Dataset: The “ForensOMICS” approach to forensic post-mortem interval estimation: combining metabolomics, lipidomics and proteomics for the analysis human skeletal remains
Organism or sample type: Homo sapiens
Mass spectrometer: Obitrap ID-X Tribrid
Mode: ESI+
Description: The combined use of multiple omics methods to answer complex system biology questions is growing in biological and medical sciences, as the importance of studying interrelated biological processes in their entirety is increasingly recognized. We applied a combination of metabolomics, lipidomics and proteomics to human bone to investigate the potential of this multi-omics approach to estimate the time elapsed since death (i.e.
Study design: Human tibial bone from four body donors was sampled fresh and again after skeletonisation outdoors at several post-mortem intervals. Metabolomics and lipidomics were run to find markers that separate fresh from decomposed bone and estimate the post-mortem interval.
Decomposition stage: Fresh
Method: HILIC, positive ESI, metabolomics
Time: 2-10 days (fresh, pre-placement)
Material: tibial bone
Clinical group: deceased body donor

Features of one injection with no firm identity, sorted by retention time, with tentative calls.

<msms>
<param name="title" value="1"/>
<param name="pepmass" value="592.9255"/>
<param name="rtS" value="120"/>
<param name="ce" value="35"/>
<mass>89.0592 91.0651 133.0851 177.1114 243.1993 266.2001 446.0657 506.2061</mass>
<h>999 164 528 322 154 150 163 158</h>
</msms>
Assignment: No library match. Formula: undetermined. The spectrum may be mixed.

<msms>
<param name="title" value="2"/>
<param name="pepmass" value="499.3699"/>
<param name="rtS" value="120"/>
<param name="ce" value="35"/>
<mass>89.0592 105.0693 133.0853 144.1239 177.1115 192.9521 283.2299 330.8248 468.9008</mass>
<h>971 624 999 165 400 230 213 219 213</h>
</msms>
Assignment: Likely multiply charged ion. Another ion of the same compound would help confirm this.

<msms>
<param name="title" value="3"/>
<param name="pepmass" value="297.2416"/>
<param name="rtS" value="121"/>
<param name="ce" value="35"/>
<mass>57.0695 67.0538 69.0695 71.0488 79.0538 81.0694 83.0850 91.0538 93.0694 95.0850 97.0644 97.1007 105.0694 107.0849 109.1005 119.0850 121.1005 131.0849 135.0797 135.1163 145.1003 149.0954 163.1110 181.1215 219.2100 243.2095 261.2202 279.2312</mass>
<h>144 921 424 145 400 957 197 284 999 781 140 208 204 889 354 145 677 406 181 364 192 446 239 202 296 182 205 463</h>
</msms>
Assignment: A weak lead: FA 18:2;O, C18H32O3, [M+H]+.
Assigned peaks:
279.2312 C18H31O2+ (loss of H2O)
261.2202 C18H29O+ (loss of 2 H2O)
243.2095 C18H27+ (loss of 3 H2O)
219.2100 C16H27+ (loss of C2H6O3)
181.1215 C11H17O2+ (loss of C7H16O)
163.1110 C11H15O+ (loss of C7H18O2)
149.0954 C10H13O+ (loss of C8H20O2)
145.1003 C11H13+ (loss of C7H20O3)
135.1163 C10H15+ (loss of C8H18O3)
135.0797 C9H11O+ (loss of C9H22O2)
131.0849 C10H11+ (loss of C8H22O3)
121.1005 C9H13+ (loss of C9H20O3)
119.0850 C9H11+ (loss of C9H22O3)
109.1005 C8H13+ (loss of C10H20O3)
107.0849 C8H11+ (loss of C10H22O3)
105.0694 C8H9+ (loss of C10H24O3)
97.1007 C7H13+
97.0644 C6H9O+
95.0850 C7H11+
93.0694 C7H9+
91.0538 C7H7+
83.0850 C6H11+
81.0694 C6H9+
79.0538 C6H7+
71.0488 C4H7O+
69.0695 C5H9+
67.0538 C5H7+
57.0695 C4H9+

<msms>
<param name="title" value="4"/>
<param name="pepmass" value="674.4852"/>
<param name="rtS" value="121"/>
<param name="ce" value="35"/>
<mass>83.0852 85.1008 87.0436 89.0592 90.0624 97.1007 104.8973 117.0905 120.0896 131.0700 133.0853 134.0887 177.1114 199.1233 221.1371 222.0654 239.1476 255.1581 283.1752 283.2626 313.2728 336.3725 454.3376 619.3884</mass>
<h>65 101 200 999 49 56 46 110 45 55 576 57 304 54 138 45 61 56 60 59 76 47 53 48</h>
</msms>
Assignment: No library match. Formula: undetermined. The spectrum may be mixed.

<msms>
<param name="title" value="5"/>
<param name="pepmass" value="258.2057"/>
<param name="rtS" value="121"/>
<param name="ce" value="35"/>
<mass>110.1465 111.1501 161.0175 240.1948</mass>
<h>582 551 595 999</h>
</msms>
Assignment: The ion is C14H28NO3+. Much of the strong signal is not assigned to this ion.

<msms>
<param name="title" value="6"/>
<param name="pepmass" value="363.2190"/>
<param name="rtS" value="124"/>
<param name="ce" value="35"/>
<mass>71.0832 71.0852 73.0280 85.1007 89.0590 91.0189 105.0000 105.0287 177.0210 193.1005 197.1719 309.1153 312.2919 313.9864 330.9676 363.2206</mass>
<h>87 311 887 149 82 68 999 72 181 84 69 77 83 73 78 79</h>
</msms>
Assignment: Best ion formula, uncertain: C18H35O5S+. A better scan would help confirm this.
Assigned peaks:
363.2206 C18H35O5S+ precursor
177.0210 C6H9O4S+ (loss of C12H26O)
105.0000 C3H5O2S+
85.1007 C6H13+
73.0280 C3H5O2+
71.0852 C5H11+
Structure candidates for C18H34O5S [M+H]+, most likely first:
CCCCCCCCCCCCOC(=O)CCS(=O)CCC(=O)O (in silico): 0.12
something else: 0.88

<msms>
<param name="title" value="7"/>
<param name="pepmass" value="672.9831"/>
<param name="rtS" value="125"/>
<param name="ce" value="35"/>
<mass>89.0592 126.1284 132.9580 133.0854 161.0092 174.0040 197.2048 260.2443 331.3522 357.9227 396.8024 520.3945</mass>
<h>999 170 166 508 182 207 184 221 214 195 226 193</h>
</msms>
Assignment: Likely multiply charged ion. Another ion of the same compound would help confirm this.

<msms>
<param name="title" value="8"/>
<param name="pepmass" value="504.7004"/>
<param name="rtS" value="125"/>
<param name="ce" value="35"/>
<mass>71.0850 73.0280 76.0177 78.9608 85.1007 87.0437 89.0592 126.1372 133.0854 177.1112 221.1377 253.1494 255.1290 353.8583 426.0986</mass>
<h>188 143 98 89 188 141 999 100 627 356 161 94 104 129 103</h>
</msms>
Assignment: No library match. Formula: undetermined.
